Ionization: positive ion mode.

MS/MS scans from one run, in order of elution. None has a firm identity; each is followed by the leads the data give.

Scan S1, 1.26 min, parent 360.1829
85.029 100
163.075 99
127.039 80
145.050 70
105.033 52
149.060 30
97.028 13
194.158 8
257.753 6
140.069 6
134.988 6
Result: Candidate ion formulas, none certain: C17H30NO5S+ 0.20. Fragments with one fitting formula: 85.029 C4H5O2+.

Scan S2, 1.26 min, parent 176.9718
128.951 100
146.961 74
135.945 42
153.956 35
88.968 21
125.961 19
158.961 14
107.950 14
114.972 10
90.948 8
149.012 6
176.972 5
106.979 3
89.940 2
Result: Reads as inorganic or metal-containing ion.

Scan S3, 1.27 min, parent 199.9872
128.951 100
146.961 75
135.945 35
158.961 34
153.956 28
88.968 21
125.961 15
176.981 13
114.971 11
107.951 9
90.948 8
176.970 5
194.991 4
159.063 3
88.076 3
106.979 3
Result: Reads as inorganic or metal-containing ion.

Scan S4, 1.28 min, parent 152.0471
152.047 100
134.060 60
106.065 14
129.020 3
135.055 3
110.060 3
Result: Ion formula probably C6H11KNO+. Another ion of the same compound would help confirm this.

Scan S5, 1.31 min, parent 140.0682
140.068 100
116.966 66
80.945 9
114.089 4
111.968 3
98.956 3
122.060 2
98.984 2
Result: Reads as inorganic or metal-containing ion.

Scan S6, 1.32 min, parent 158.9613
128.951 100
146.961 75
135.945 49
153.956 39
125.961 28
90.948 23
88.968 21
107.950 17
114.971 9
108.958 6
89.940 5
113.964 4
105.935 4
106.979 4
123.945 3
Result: Reads as inorganic or metal-containing ion.

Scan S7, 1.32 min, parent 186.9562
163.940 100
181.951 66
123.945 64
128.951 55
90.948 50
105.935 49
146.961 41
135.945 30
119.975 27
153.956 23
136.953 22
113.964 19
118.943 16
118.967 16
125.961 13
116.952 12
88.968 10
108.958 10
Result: Reads as inorganic or metal-containing ion.

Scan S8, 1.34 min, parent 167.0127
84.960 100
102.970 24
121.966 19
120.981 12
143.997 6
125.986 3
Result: Reads as inorganic or metal-containing ion.

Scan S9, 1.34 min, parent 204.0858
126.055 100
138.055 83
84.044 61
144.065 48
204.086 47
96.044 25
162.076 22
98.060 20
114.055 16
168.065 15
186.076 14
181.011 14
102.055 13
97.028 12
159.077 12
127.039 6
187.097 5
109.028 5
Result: Likely N-acetylglucosamine, CC(=O)NC1C(O)OC(CO)C(O)C1O or a close isomer (C8H15NO6, [M+H-H2O]+). Likely class: Organooxygen compounds.
Ranked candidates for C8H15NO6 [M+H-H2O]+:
  N-acetylglucosamine, CC(=O)NC1C(O)OC(CO)C(O)C1O: 0.44
  N-Acetyl-D-Mannosamine, CC(=O)NC(C=O)C(O)C(O)C(O)CO: 0.05
  something else: 0.51
Peak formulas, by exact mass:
  m/z 84.044 C4H6NO+ loss of C4H8O4
  m/z 96.044 C5H6NO+ loss of C3H8O4
  m/z 97.028 C5H5O2+ loss of C3H9NO3
  m/z 98.060 C5H8NO+ loss of C3H6O4
  m/z 102.055 C4H8NO2+ loss of C4H6O3
  m/z 109.028 C6H5O2+ loss of C2H9NO3
  m/z 114.055 C5H8NO2+ loss of C3H6O3
  m/z 126.055 C6H8NO2+ loss of C2H6O3
  m/z 127.039 C6H7O3+ loss of C2H7NO2
  m/z 138.055 C7H8NO2+ loss of CH6O3
  m/z 144.065 C6H10NO3+ loss of C2H4O2
  m/z 162.076 C6H12NO4+ loss of C2H2O
  m/z 168.065 C8H10NO3+ loss of 2 H2O
  m/z 186.076 C8H12NO4+ loss of H2O
  m/z 204.086 C8H14NO5+ precursor

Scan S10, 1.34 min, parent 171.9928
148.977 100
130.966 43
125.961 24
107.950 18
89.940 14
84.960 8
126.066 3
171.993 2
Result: Reads as inorganic or metal-containing ion.

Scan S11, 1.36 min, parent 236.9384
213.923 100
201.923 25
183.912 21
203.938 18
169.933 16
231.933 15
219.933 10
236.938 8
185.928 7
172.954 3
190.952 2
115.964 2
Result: Reads as inorganic or metal-containing ion.

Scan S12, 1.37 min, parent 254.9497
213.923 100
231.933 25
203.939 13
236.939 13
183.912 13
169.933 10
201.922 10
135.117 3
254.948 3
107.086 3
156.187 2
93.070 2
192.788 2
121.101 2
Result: Reads as inorganic or metal-containing ion.

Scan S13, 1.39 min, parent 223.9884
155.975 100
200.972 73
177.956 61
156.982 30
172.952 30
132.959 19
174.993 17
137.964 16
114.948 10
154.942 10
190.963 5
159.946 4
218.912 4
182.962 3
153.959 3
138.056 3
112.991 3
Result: Reads as inorganic or metal-containing ion.

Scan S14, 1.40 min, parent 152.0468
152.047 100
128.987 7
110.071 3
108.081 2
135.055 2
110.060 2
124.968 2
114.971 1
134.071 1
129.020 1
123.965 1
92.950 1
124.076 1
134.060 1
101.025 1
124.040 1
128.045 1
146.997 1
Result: Ion formula probably C6H11KNO+. Another ion of the same compound would help confirm this.

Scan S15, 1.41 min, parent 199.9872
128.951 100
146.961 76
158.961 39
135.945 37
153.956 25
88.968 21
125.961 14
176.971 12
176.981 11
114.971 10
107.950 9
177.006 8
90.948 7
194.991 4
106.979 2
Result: Reads as inorganic or metal-containing ion.

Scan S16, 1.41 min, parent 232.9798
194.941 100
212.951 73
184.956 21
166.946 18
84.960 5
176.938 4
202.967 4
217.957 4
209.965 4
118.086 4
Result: Reads as inorganic or metal-containing ion.

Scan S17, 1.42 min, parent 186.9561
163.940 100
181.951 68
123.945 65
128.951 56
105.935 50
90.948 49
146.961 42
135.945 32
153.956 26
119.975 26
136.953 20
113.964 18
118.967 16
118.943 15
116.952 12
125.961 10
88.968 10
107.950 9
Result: Reads as inorganic or metal-containing ion.

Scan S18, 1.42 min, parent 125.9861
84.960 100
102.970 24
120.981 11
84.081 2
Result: Reads as calcium adduct ion (CaC3H4NO2+).

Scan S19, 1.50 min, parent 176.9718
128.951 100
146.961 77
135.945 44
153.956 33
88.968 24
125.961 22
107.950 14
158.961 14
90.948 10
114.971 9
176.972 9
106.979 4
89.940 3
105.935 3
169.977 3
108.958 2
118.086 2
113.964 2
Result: Reads as inorganic or metal-containing ion.

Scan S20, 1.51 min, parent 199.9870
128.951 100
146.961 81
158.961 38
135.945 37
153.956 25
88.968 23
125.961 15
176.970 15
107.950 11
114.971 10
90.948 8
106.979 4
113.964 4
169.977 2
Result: Reads as inorganic or metal-containing ion.

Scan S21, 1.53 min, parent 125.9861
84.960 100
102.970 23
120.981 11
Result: Reads as calcium adduct ion (CaC3H4NO2+).

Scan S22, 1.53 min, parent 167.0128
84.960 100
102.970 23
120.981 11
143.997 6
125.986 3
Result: Reads as inorganic or metal-containing ion.

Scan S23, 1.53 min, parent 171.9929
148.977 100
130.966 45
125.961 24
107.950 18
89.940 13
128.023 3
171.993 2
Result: Reads as inorganic or metal-containing ion.

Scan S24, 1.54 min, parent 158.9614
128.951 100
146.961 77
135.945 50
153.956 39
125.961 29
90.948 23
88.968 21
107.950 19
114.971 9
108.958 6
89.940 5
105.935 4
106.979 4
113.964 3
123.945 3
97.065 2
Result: Reads as inorganic or metal-containing ion.

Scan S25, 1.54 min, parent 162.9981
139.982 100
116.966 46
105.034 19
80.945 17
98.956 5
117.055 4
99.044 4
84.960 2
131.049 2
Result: Reads as inorganic or metal-containing ion.
